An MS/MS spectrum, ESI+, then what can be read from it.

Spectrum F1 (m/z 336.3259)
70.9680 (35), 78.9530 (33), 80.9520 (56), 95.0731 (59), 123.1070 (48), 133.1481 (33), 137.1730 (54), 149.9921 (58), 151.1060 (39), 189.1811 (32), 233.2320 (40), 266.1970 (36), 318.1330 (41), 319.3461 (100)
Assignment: Unknown. RT 24.4 min.

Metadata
Species: Homo sapiens
Instrument: Orbitrap Eclipse
Material: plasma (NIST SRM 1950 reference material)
Method: MS/MS in quadrupole linear ion trap
Project: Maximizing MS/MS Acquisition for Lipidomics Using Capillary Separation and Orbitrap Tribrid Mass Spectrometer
